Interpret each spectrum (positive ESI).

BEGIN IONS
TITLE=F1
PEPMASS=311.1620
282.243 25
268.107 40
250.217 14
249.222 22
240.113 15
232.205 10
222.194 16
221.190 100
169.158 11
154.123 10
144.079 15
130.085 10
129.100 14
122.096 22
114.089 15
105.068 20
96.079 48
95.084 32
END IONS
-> By mass alone: 154.123 C9H16NO+. Eluted at 455 s.

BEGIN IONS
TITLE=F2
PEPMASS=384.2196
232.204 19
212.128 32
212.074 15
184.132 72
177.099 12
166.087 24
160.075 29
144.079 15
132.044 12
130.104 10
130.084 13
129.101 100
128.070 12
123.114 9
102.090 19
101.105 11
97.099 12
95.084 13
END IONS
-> By mass alone: 101.105 C5H13N2+, 97.099 C7H13+. Eluted at 458 s.

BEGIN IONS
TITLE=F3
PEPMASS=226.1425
171.117 5
165.052 5
150.025 10
149.022 100
145.928 5
144.087 5
143.084 23 C11H11+
133.063 14 C9H9O+
130.062 11
129.067 7
128.059 12
122.031 8
121.063 19 C8H9O+
121.027 22 C7H5O2+
117.056 8
105.068 23 C8H9+
104.055 5
103.053 36 C8H7+
END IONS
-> Ion formula probably C12H20NO3+. Eluted at 465 s.

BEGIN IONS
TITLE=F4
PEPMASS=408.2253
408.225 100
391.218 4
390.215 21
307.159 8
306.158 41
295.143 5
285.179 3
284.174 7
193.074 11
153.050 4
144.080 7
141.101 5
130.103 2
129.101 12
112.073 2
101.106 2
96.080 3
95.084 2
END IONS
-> Ranked ion formulas (unconfirmed): C24H30N3O3+ 0.79. Top candidate: [M+H]+ of C24H29N3O3. If C24H30N3O3+: main product ions: 390.215 C24H28N3O2+, 306.158 C19H20N3O+, 284.174 C17H22N3O+, 193.074 C13H9N2+, 144.080 C10H10N+, 141.101 C7H13N2O+, 112.073 C6H10NO+, 101.106 C5H13N2+, 96.080 C6H10N+, 95.084 C7H11+. Precursor loses H2O to 390.215. Eluted at 470 s.

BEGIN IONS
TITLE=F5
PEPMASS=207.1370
204.879 9
193.076 13
155.059 18
153.065 8
143.083 16 C11H11+
142.074 11
141.069 11 C11H9+
138.127 14
133.063 45 C9H9O+
129.069 38 C10H9+
128.060 15
121.090 14
121.063 30 C8H9O+
115.052 13
105.068 37 C8H9+
104.055 9
103.052 100 C8H7+
95.086 9 C7H11+
END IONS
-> C13H19O2+; most likely C13H18O2 as [M+H]+. No structure assigned. Eluted at 471 s.

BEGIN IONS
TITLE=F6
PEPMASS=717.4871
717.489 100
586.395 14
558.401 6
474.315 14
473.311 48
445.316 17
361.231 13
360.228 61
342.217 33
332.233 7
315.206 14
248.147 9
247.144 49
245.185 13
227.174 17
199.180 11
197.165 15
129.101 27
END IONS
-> Ranked ion formulas (unconfirmed): C37H69N2O11+ 0.09. Eluted at 475 s.

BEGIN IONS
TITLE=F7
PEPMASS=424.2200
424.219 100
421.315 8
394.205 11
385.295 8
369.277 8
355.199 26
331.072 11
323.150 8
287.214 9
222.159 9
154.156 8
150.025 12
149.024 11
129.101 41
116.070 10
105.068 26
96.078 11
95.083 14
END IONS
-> Precursor loses CH2O to 394.205. By mass alone: 154.156 C10H20N+, 116.070 C5H10NO2+. Eluted at 475 s.

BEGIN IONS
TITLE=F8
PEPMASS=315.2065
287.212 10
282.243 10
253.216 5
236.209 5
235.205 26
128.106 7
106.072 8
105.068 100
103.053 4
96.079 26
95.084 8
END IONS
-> Ranked ion formulas (unconfirmed): C19H27N2O2+ 0.28. Precursor loses CO to 287.212. Eluted at 476 s.

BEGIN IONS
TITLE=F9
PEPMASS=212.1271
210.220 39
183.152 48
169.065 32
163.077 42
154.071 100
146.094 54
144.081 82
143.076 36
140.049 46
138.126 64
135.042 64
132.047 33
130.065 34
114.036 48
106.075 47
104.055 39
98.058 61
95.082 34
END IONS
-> Ion formula probably C11H18NO3+. Some main peaks are unassigned, so the spectrum may be mixed. Eluted at 476 s.

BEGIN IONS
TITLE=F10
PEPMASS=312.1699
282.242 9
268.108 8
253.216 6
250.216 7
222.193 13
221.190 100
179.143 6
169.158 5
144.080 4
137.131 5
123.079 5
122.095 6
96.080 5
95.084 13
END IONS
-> Ranked ion formulas (unconfirmed): C17H27ClNO2+ 0.11. Eluted at 486 s.

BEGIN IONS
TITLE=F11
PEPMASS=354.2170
354.217 5 C21H28N3O2+ (precursor)
312.169 22 C18H22N3O2+
311.162 27
269.112 5
268.108 27 C15H14N3O2+
241.132 4 C15H17N2O+
145.083 9
144.079 100 C10H10N+
END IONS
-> Ion formula probably C21H28N3O2+. Likely class: Indoles and derivatives. Eluted at 497 s.

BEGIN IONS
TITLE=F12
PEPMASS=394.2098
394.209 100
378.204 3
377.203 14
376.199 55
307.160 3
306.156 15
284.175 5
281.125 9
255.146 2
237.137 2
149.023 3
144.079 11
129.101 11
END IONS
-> Ranked ion formulas (unconfirmed): C23H28N3O3+ 0.81. Top candidate: [M+H]+ of C23H27N3O3. If C23H28N3O3+: fragment formulas: 376.199 C23H26N3O2+, 306.156 C19H20N3O+, 284.175 C17H22N3O+, 281.125 C17H17N2O2+, 255.146 C16H19N2O+, 237.137 C16H17N2+, 149.023 C8H5O3+, 144.079 C10H10N+. Precursor loses H2O to 376.199. Eluted at 498 s.

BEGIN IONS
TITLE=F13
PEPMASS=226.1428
224.121 20
208.206 38
163.940 29
149.025 20
144.079 60 C10H10N+
142.085 67 C7H12NO2+
132.043 22
130.064 100 C9H8N+
121.063 59 C8H9O+
119.048 28 C8H7O+
118.940 22
118.065 37 C8H8N+
117.056 67
114.091 25 C6H12NO+
105.068 26 C8H9+
103.052 43 C8H7+
101.106 19
97.965 21
END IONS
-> Ion formula probably C12H20NO3+. Eluted at 510 s.

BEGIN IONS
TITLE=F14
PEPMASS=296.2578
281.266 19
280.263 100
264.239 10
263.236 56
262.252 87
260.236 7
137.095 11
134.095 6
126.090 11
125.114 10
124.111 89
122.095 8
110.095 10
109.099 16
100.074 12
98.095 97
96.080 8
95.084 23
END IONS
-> C18H34NO2+; most likely C18H33NO2 as [M+H]+. No structure assigned. Eluted at 517 s.

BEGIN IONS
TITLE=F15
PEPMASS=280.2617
280.261 12 C18H34NO+ (precursor)
263.236 15 C18H31O+
262.252 18 C18H32N+
252.233 64 C16H30NO+
235.205 17 C16H27O+
234.221 23 C16H28N+
137.094 23 C9H13O+
135.079 50 C9H11O+
129.101 20
124.110 67 C8H14N+
120.081 15 C8H10N+
119.084 16 C9H11+
119.060 12
108.086 11
107.084 100 C8H11+
105.069 29 C8H9+
96.079 11 C6H10N+
95.085 16 C7H11+
END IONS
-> Ion formula probably C18H34NO+. Eluted at 525 s.

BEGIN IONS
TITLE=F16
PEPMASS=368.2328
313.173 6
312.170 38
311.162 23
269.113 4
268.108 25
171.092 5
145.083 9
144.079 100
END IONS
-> Ranked ion formulas (unconfirmed): C22H30N3O2+ 0.42. Precursor loses C4H8 to 312.170. Eluted at 530 s.

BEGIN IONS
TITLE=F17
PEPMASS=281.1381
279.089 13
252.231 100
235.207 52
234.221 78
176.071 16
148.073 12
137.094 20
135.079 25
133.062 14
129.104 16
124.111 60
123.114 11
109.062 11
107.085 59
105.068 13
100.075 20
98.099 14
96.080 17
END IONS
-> The ion is C15H21O5+. A better scan would help confirm this. Some main peaks are unassigned, so the spectrum may be mixed. Eluted at 531 s.

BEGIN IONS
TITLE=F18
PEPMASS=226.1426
178.001 8
165.051 9
143.087 5
142.085 100 C7H12NO2+
131.074 5
130.064 11 C9H8N+
127.059 4
126.091 15 C7H12NO+
119.074 7
117.057 13
116.971 5
114.090 47 C6H12NO+
111.064 11
105.067 12 C8H9+
105.042 5
103.053 8 C8H7+
98.092 5
95.085 5 C7H11+
END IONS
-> Ion formula probably C12H20NO3+. Eluted at 549 s.

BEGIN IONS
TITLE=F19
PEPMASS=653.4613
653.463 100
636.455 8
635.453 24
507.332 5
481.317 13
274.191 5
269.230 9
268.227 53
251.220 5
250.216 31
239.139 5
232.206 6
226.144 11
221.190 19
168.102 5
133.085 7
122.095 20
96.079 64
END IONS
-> Ranked ion formulas (unconfirmed): C36H66N2O6P+ 0.16. Precursor loses H2O to 635.453. Eluted at 559 s.

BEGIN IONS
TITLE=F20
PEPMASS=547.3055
544.345 37
543.342 55
385.197 22
384.700 14
384.200 43
377.199 11
376.191 19 C17H30NO8+
375.692 27
375.194 63
374.694 50
374.193 100
373.698 11
319.169 13
318.667 10
318.167 24
177.112 12
133.085 19 C6H13O3+
124.080 8
END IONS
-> Ion formula probably C23H43N6O9+. This spectrum alone may not be enough to confirm it. Eluted at 561 s.

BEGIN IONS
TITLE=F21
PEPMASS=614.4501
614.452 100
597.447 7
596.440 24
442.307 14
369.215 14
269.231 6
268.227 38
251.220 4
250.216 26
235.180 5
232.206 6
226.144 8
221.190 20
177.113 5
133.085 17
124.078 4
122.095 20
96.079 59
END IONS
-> Ranked ion formulas (unconfirmed): C41H60NO3+ 0.59; C36H60N3O5+ 0.34. If C41H60NO3+: fragments: 596.440 C41H58NO2+, 442.307 C31H40NO+, 369.215 C27H29O+, 268.227 C16H30NO2+, 250.216 C16H28NO+, 232.206 C16H26N+, 226.144 C12H20NO3+, 221.190 C15H25O+, 122.095 C8H12N+, 96.079 C6H10N+. Precursor loses H2O to 596.440. Eluted at 565 s.

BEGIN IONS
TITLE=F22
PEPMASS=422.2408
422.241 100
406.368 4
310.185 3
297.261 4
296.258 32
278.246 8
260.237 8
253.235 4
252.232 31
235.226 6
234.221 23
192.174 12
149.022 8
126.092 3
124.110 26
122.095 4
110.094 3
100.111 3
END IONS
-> Ranked ion formulas (unconfirmed): C19H36NO9+ 0.09. By mass alone: 100.111 C6H14N+. Eluted at 568 s.

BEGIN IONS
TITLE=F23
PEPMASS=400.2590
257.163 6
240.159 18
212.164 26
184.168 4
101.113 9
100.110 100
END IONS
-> Ranked ion formulas (unconfirmed): C21H39NO4P+ 0.40. By mass alone: 100.110 C6H14N+. Eluted at 569 s.

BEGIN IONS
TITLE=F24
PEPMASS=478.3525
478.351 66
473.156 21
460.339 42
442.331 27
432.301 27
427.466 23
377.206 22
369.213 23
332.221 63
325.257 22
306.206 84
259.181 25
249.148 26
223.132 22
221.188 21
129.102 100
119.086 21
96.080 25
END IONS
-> Precursor loses H2O to 460.339, 2 H2O to 442.331. Eluted at 570 s.

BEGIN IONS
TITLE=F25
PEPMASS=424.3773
424.376 100 C26H50NO3+ (precursor)
422.360 30
422.241 14
404.350 12
386.340 18
296.258 72 C18H34NO2+
278.250 13
260.238 33
253.234 22
252.232 51 C16H30NO+
234.221 47 C16H28N+
192.175 23 C13H22N+
134.095 13 C9H12N+
124.111 44 C8H14N+
122.093 12
110.095 13 C7H12N+
98.094 11 C6H12N+
96.081 16 C6H10N+
END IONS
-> Ion formula probably C26H50NO3+. Eluted at 574 s.

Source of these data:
Species: Xenorhabdus
MS platform: impact
Preparation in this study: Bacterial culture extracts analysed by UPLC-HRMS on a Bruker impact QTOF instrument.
Project: Xenorhabdus Photorhabdus GoetheUni
